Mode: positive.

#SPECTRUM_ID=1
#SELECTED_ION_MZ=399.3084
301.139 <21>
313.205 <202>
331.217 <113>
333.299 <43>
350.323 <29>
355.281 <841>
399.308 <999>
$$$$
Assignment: Ion formula probably C21H44NaO5+. (p = 0.76). tR 135 s.
Possible structures for C21H44O5 [M+Na]+ (probability): 2-[2-[2-(2-tridecoxyethoxy)ethoxy]ethoxy]ethanol, CCCCCCCCCCCCCOCCOCCOCCOCCO (0.11) | not listed (0.89)
Peaks: m/z 399.308 C21H44NaO5+ (precursor) | m/z 333.299 C19H41O4+

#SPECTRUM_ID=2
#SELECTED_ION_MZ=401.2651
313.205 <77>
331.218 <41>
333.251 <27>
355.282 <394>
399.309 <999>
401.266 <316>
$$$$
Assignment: Ion formula probably C23H38NaO4+. Another ion of the same compound would help confirm this. Much of the strong signal is not assigned to this ion. tR 135 s.

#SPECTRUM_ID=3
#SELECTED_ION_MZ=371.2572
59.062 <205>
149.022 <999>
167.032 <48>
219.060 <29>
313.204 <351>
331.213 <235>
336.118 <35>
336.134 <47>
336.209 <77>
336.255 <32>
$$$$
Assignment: Ion formula probably C19H40KO4+. Another ion of the same compound would help confirm this. tR 136 s.

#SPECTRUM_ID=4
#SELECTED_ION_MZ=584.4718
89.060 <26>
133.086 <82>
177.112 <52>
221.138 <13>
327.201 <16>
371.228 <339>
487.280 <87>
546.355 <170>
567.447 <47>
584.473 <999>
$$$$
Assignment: Tentatively CCCCCCCCCCCCCCOCCOCCOCCOCCOCCOCCOCCOCCO or a related isomer (C30H62O9, [M+NH4]+). Class: Organooxygen compounds. (p = 0.51). tR 138 s.
Possible structures for C30H62O9 [M+NH4]+ (probability): CCCCCCCCCCCCCCOCCOCCOCCOCCOCCOCCOCCOCCO (0.42) | CCCCCCCCCCCCC(C)OCCOCCOCCOCCOCCOCCOCCOCCO (in silico) (0.05) | not listed (0.53)
Peaks: m/z 584.473 C30H66NO9+ (precursor) | m/z 567.447 C30H63O9+ | m/z 371.228 C16H35O9+ | m/z 327.201 C14H31O8+ | m/z 177.112 C8H17O4+ | m/z 133.086 C6H13O3+ | m/z 89.060 C4H9O2+

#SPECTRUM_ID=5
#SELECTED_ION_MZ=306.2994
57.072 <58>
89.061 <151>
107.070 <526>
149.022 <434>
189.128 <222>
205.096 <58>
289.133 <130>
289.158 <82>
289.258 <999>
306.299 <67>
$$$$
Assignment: Ion formula probably C17H40NO3+. A better scan would help confirm this. Much of the strong signal is not assigned to this ion. tR 142 s.

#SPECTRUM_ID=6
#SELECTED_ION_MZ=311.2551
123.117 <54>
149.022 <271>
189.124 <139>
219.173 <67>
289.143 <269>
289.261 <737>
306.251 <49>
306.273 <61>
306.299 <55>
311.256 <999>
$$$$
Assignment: Ion formula probably C17H36NaO3+. Another ion of the same compound would help confirm this. tR 142 s.

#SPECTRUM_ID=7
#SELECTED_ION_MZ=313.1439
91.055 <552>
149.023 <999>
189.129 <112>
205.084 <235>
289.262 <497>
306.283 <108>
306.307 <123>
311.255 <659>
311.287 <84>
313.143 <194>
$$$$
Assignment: Tentatively Benzyl butyl phthalate, CCCCOC(=O)c1ccccc1C(=O)OCc1ccccc1 or a related isomer (C19H20O4, [M+H]+). tR 142 s.

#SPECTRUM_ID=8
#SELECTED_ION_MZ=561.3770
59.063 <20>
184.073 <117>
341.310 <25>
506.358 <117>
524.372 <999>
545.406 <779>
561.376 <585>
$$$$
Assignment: Ion formula probably C28H58KO8+. Another ion of the same compound would help confirm this. tR 143 s.

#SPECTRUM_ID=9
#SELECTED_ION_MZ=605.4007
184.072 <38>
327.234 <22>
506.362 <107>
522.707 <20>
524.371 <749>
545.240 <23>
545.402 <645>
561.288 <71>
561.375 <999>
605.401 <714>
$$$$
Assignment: Ion formula probably C30H62KO9+. Another ion of the same compound would help confirm this. tR 143 s.

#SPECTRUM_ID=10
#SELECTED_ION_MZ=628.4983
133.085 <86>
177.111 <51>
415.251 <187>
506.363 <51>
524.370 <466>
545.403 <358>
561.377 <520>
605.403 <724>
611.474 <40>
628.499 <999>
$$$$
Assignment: Ion formula probably C32H70NO10+. Much of the strong signal is not assigned to this ion. tR 143 s.

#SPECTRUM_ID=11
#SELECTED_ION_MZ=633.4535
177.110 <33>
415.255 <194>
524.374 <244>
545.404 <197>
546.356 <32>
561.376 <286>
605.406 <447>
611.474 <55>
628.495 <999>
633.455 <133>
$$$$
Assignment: Ion formula probably C32H66NaO10+. Another ion of the same compound would help confirm this. Much of the strong signal is not assigned to this ion. tR 143 s.

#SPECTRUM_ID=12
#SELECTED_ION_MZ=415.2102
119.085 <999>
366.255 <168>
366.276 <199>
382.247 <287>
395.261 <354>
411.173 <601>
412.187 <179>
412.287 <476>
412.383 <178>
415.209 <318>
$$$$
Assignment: Low-mass fragments fit 119.085 C9H11+. tR 145 s.

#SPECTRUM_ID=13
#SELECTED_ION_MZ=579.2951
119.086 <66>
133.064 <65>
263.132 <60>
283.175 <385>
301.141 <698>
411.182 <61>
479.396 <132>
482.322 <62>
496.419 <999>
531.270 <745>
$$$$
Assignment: Likely formula C16H22O4 ([2M+Na]+, ion C32H44NaO8+). Class: Benzene and substituted derivatives. Another ion of the same compound would help confirm this. (p = 0.73). tR 145 s.
Peaks: m/z 531.270 C31H40NaO6+ | m/z 411.182 C24H27O6+ | m/z 283.175 C12H27O7+ | m/z 133.064 C9H9O+ | m/z 119.086 C9H11+

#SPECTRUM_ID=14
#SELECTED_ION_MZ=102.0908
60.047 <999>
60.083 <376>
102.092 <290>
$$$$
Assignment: Ion formula probably C5H12NO+. Much of the strong signal is not assigned to this ion. tR 146 s.

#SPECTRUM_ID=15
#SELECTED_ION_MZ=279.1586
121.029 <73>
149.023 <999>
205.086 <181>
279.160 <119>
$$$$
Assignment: Tentatively Dibutyl phthalate, CCCCOC(=O)c1ccccc1C(=O)OCCCC or a related isomer (C16H22O4, [M+H]+). Class: Benzene and substituted derivatives. (p = 0.52). tR 147 s.
Possible structures for C16H22O4 [M+H]+ (probability): Dibutyl phthalate, CCCCOC(=O)c1ccccc1C(=O)OCCCC (0.36) | Butyl isobutyl phthalate, CCCCOC(=O)c1ccccc1C(=O)OCC(C)C (0.09) | Octyl hydrogen phthalate, CCCCCCCCOC(=O)c1ccccc1C(=O)O (0.09) | Diisobutyl phthalate, CC(C)COC(=O)c1ccccc1C(=O)OCC(C)C (0.07) | not listed (0.39)
Peaks: m/z 279.160 C16H23O4+ (precursor) | m/z 205.086 C12H13O3+ | m/z 149.023 C8H5O3+ | m/z 121.029 C7H5O2+

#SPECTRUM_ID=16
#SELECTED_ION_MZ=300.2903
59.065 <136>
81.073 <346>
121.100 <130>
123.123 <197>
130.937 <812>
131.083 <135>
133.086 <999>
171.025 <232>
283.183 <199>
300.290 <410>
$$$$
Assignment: Likely formula C18H37NO2 ([M+H]+, ion C18H38NO2+). Much of the strong signal is not assigned to this ion. tR 149 s.

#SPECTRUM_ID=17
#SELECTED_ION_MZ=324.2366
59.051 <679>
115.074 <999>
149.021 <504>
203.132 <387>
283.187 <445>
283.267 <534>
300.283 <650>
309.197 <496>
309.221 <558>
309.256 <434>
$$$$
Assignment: No confident match or formula. tR 149 s.

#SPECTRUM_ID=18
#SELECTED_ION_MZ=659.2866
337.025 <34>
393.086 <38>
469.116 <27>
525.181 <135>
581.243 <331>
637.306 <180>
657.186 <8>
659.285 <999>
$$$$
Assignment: Ion formula probably C33H50NaO8P2+. (p = 0.66). tR 150 s.
Possible structures for C33H50O8P2 [M+Na]+ (probability): CC(C)(C)c1ccc(OP2(=O)OCC3(CO2)COP(=O)(Oc2ccc(C(C)(C)C)cc2C(C)(C)C)OC3)c(C(C)(C)C)c1 (0.48) | not listed (0.52)
Peaks: m/z 659.285 C33H50NaO8P2+ (precursor) | m/z 525.181 C25H35O8P2+

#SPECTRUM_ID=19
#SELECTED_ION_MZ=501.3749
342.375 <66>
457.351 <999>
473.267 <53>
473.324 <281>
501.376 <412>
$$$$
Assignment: Likely formula C26H54O7 ([M+Na]+, ion C26H54NaO7+). tR 152 s.

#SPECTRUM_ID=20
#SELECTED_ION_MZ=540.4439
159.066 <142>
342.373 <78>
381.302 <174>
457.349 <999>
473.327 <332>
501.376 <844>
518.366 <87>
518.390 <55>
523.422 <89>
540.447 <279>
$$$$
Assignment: Ion formula probably C28H62NO8+. A better scan would help confirm this. Much of the strong signal is not assigned to this ion. tR 153 s.

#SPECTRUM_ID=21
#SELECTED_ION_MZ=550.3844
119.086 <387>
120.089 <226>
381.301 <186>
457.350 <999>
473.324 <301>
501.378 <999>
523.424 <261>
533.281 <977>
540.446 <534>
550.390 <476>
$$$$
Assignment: Ion formula probably C28H57NO7P+. A better scan would help confirm this. tR 153 s.

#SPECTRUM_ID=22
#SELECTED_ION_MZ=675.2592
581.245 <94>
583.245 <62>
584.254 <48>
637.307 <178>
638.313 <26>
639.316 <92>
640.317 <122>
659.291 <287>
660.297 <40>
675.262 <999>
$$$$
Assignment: Ion formula probably C33H50KO8P2+. tR 153 s.

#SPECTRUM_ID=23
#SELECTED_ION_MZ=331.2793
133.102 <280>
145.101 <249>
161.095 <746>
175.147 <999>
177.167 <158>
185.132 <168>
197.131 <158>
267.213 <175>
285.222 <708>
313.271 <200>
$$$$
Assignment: Not annotated. tR 154 s.

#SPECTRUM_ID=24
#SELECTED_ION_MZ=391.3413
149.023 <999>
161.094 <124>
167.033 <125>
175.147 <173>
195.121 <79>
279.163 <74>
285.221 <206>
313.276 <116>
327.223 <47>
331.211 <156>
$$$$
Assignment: Ion formula C22H47O5+; adduct and structure open. Another ion of the same compound would help confirm this. tR 154 s.

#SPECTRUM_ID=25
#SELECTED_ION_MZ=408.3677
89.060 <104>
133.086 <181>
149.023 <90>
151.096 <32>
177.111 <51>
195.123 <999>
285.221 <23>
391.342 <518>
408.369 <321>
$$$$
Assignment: Tentatively 2-[2-[2-(2-tetradecoxyethoxy)ethoxy]ethoxy]ethanol, CCCCCCCCCCCCCCOCCOCCOCCOCCO or a related isomer (C22H46O5, [M+NH4]+). Class: Organooxygen compounds. (p = 0.51). tR 154 s.
Possible structures for C22H46O5 [M+NH4]+ (probability): 2-[2-[2-(2-tetradecoxyethoxy)ethoxy]ethoxy]ethanol, CCCCCCCCCCCCCCOCCOCCOCCOCCO (0.51) | not listed (0.49)
Peaks: m/z 408.369 C22H50NO5+ (precursor) | m/z 391.342 C22H47O5+ | m/z 195.123 C8H19O5+

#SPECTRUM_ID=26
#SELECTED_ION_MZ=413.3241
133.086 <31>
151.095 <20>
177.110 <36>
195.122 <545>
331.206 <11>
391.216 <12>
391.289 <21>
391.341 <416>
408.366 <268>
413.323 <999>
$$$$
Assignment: Ion formula C22H46NaO5+; adduct and structure open. Another ion of the same compound would help confirm this. tR 154 s.

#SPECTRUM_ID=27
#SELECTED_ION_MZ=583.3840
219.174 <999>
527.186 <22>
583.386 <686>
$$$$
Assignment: Ion formula probably C33H51N4O5+. (p = 0.57). tR 159 s.
Possible structures for C33H47N3O5 [M+NH4]+ (probability): CC(C)(C)c1cc(Cn2c(=O)[nH]c(=O)n(Cc3cc(C(C)(C)C)c(O)c(C(C)(C)C)c3)c2=O)cc(C(C)(C)C)c1O (0.46) | not listed (0.54)
Peaks: m/z 583.386 C33H51N4O5+ (precursor) | m/z 219.174 C15H23O+

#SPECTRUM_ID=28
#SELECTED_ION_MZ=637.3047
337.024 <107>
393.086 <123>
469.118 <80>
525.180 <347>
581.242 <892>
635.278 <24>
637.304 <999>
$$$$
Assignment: Ion formula probably C33H51O8P2+. Another ion of the same compound would help confirm this. (p = 0.76). tR 159 s.
Peaks: m/z 637.304 C33H51O8P2+ (precursor) | m/z 581.242 C29H43O8P2+ | m/z 525.180 C25H35O8P2+ | m/z 469.118 C21H27O8P2+ | m/z 393.086 C15H23O8P2+

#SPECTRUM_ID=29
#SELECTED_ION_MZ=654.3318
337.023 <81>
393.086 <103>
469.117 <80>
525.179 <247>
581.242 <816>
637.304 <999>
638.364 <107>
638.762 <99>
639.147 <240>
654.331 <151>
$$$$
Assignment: [M+NH4]+ of C33H50O8P2; best candidate, uncertain: CC(C)(C)c1ccc(OP2(=O)OCC3(CO2)COP(=O)(Oc2ccc(C(C)(C)C)cc2C(C)(C)C)OC3)c(C(C)(C)C)c1. (p = 0.61). tR 160 s.
Possible structures for C33H50O8P2 [M+NH4]+ (probability): CC(C)(C)c1ccc(OP2(=O)OCC3(CO2)COP(=O)(Oc2ccc(C(C)(C)C)cc2C(C)(C)C)OC3)c(C(C)(C)C)c1 (0.61) | not listed (0.39)
Peaks: m/z 654.331 C33H54NO8P2+ (precursor) | m/z 637.304 C33H51O8P2+ | m/z 581.242 C29H43O8P2+ | m/z 525.179 C25H35O8P2+ | m/z 469.117 C21H27O8P2+ | m/z 393.086 C15H23O8P2+ | m/z 337.023 C11H15O8P2+

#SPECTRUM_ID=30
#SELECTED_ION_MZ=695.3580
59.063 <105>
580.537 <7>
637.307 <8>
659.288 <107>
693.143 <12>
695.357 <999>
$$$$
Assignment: Ion formula probably C35H57N2O8P2+. Another ion of the same compound would help confirm this. tR 161 s.

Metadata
Organism or sample type: Mus musculus
Sex: female
Genotype: ABCA1/ABCG1 double knockout, macrophage specific (LysM Cre)
Method: QTOF positive mode
Material: retinal tissue
Time: 1 year old
Dataset: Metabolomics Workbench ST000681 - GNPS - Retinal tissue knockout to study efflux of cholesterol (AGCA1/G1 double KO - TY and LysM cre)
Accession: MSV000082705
